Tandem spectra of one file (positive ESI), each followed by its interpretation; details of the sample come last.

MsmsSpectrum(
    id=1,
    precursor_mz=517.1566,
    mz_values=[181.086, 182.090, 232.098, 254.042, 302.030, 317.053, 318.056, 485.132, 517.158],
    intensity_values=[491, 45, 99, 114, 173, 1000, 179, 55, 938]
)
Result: Likely formula C24H28N4O5S2 ([M+H]+, ion C24H29N4O5S2+). (p = 0.70). Retention 7.2 min.
Annotated peaks: 181.086: C10H13O3+ | 302.030: C15H12NO2S2+ | 485.132: C23H25N4O4S2+ | 517.158: precursor

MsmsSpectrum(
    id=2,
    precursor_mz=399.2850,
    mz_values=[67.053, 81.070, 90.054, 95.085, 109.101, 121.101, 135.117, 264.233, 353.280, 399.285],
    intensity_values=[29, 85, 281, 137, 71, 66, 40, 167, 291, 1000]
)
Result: Likely formula C21H38N2O5 ([M+H]+, ion C21H39N2O5+). Likely class: Carboxylic acids and derivatives. (p = 0.77). Retention 7.4 min.
Annotated peaks: 67.053: C5H7+ | 81.070: C6H9+ | 90.054: C3H8NO2+ | 95.085: C7H11+ | 109.101: C8H13+ | 121.101: C9H13+ | 135.117: C10H15+ | 264.233: C17H30NO+ | 353.280: C20H37N2O3+ | 399.285: precursor

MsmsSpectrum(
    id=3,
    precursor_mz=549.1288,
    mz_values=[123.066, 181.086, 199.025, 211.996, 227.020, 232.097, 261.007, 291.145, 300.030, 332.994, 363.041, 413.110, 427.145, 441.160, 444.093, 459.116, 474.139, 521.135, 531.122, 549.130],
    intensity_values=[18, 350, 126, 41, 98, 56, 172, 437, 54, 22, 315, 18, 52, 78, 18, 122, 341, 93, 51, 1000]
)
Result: Tentative composition C24H29N4O5S3+. (p = 0.58). Retention 7.5 min.
Annotated peaks: 181.086: C10H13O3+ | 232.097: C13H14NO3+ | 521.135: C23H29N4O4S3+ | 531.122: C24H27N4O4S3+ | 549.130: precursor

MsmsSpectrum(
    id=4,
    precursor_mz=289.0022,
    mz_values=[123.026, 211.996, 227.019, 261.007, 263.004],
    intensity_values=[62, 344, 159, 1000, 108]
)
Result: Likely formula C11H12O3S3 ([M+H]+, ion C11H13O3S3+). A better scan would help confirm this. (p = 0.77). Retention 7.5 min.
Annotated peaks: 123.026: C7H7S+ | 227.019: C10H11O2S2+ | 261.007: C10H13O2S3+

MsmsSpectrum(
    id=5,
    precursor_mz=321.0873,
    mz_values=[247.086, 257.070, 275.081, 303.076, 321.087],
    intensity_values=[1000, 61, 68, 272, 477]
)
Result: Likely formula C18H12N2O4 ([M+H]+, ion C18H13N2O4+). (p = 0.72). Retention 7.6 min.
Annotated peaks: 247.086: C16H11N2O+ | 257.070: C17H9N2O+ | 275.081: C17H11N2O2+ | 303.076: C18H11N2O3+ | 321.087: precursor

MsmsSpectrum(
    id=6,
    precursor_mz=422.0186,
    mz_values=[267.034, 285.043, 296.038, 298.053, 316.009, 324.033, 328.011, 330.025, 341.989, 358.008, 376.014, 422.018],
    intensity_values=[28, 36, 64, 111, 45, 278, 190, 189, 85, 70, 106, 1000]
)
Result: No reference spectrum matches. Candidate ion formulas, none certain: C19H14Cl2NO6+ 0.25; C18H14ClNO7P+ 0.12. Precursor loses CH2O2 to 376.014. Retention 8.4 min.

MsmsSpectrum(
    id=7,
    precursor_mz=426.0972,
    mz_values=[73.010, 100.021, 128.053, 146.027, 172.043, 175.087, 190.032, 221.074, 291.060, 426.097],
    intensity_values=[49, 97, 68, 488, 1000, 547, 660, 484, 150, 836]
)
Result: Likely formula C18H23N3O3S3 ([M+H]+, ion C18H24N3O3S3+). (p = 0.77). Retention 8.4 min.
Annotated peaks: 73.010: C3H5S+ | 100.021: C4H6NS+ | 128.053: C6H10NS+ | 146.027: C5H8NO2S+ | 172.043: C7H10NO2S+ | 175.087: C10H11N2O+ | 190.032: C10H8NOS+ | 221.074: C11H13N2OS+ | 291.060: C14H15N2OS2+ | 426.097: precursor
Ranked candidates for C18H23N3O3S3 [M+H]+: 15% CN1C(C(=O)O)CSC1C1CSC(C2CSC(c3ccccc3O)=N2)N1C (in silico) | 85% not listed

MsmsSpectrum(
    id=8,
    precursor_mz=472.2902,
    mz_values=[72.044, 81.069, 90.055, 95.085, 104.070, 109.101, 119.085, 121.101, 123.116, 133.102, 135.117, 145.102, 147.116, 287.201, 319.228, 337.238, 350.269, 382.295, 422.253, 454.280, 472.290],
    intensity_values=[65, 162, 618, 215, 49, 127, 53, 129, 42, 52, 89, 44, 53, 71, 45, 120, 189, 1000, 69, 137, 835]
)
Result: Likely formula C24H41NO8 ([M+H]+, ion C24H42NO8+). (p = 0.83). Retention 9.3 min.
Annotated peaks: 72.044: C3H6NO+ | 81.069: C6H9+ | 90.055: C3H8NO2+ | 95.085: C7H11+ | 104.070: C4H10NO2+ | 109.101: C8H13+ | 119.085: C9H11+ | 121.101: C9H13+ | 123.116: C9H15+ | 133.102: C10H13+ | 135.117: C10H15+ | 145.102: C11H13+ | 147.116: C11H15+ | 319.228: C20H31O3+ | 337.238: C20H33O4+ | 350.269: C21H36NO3+ | 382.295: C22H40NO4+ | 422.253: C23H36NO6+ | 454.280: C24H40NO7+ | 472.290: precursor

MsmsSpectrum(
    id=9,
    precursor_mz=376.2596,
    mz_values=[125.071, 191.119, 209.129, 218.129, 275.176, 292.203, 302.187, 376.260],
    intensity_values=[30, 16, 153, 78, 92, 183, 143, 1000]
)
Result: Tentatively CC(C)(C)C(=O)Nc1cc(NC(=O)C(C)(C)C)cc(NC(=O)C(C)(C)C)c1 (C21H33N3O3, [M+H]+). Likely class: Benzene and substituted derivatives. (p = 0.69). Retention 9.5 min.
Annotated peaks: 125.071: C6H9N2O+ | 191.119: C11H15N2O+ | 209.129: C11H17N2O2+ | 218.129: C12H16N3O+ | 275.176: C16H23N2O2+ | 302.187: C17H24N3O2+ | 376.260: precursor
Ranked candidates for C21H33N3O3 [M+H]+: 69% CC(C)(C)C(=O)Nc1cc(NC(=O)C(C)(C)C)cc(NC(=O)C(C)(C)C)c1 | 31% not listed

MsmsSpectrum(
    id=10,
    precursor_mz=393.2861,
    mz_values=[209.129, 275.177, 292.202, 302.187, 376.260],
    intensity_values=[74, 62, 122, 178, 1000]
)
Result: Tentatively CC(C)(C)C(=O)Nc1cc(NC(=O)C(C)(C)C)cc(NC(=O)C(C)(C)C)c1 (C21H33N3O3, [M+NH4]+). Likely class: Benzene and substituted derivatives. (p = 0.65). Retention 9.5 min.
Annotated peaks: 209.129: C11H17N2O2+ | 275.177: C16H23N2O2+ | 292.202: C16H26N3O2+ | 376.260: C21H34N3O3+
Ranked candidates for C21H33N3O3 [M+NH4]+: 65% CC(C)(C)C(=O)Nc1cc(NC(=O)C(C)(C)C)cc(NC(=O)C(C)(C)C)c1 | 5% N-[3,5-bis(2-methylbutanoylamino)phenyl]-2-methylbutanamide, CCC(C)C(=O)Nc1cc(NC(=O)C(C)CC)cc(NC(=O)C(C)CC)c1 | 30% not listed

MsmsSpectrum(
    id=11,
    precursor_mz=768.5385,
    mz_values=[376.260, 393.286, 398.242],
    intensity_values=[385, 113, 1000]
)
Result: Tentatively CC(C)(C)C(=O)Nc1cc(NC(=O)C(C)(C)C)cc(NC(=O)C(C)(C)C)c1 (C21H33N3O3, [2M+NH4]+). This ion alone may not settle the call. (p = 0.60). Retention 9.6 min.

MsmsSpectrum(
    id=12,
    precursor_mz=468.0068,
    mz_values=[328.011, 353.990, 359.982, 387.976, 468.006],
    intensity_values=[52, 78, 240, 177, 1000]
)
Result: Likely inorganic or metal-containing ion. (p = 0.80). Retention 9.9 min.

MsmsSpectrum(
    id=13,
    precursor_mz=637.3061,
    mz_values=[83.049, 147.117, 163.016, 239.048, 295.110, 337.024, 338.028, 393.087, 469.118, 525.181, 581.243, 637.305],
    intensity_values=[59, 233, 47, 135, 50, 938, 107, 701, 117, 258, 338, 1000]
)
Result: Likely formula C33H50O8P2 ([M+H]+, ion C33H51O8P2+). A better scan would help confirm this. (p = 0.74). Retention 15.8 min.
Annotated peaks: 83.049: C5H7O+ | 147.117: C11H15+ | 393.087: C15H23O8P2+ | 469.118: C21H27O8P2+ | 525.181: C25H35O8P2+ | 581.243: C29H43O8P2+ | 637.305: precursor
Ranked candidates for C33H50O8P2 [M+H]+: 35% CC(C)(C)c1ccc(OP2(=O)OCC3(CO2)COP(=O)(Oc2ccc(C(C)(C)C)cc2C(C)(C)C)OC3)c(C(C)(C)C)c1 | 65% not listed

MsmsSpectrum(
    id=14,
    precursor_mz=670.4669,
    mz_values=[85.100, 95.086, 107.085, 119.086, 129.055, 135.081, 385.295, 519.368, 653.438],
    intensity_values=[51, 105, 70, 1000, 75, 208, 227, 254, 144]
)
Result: Tentative composition C40H64NO7+. (p = 0.70). Retention 19.3 min.
Annotated peaks: 85.100: C6H13+ | 95.086: C7H11+ | 107.085: C8H11+ | 119.086: C9H11+ | 129.055: C6H9O3+ | 135.081: C9H11O+ | 385.295: C22H41O5+ | 519.368: C31H51O6+ | 653.438: C40H61O7+
Ranked candidates for C40H60O7 [M+NH4]+: 11% CCCCCCCCCCCCCCCC(=O)OCC(O)C1OC(c2ccc(C)c(C)c2)OC2COC(c3ccc(C)c(C)c3)OC21 (in silico) | 3% CCCCCCCCCCCCCCCC(=O)OC(CO)C1OC(c2ccc(C)c(C)c2)OC2COC(c3ccc(C)c(C)c3)OC21 (in silico) | 86% not listed

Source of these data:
Species: Burkholderia cenocepacia
MS platform: impact II
Preparation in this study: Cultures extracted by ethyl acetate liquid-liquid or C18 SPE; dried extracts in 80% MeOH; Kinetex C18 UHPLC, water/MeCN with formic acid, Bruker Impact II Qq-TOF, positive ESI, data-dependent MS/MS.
Extract: C18 solid-phase extraction
Strain: J2315
Dose: 30 uM
Medium: SCFM2
Time: 48 h
Project: Burkholderia trimethoprim SCFM2vsLB
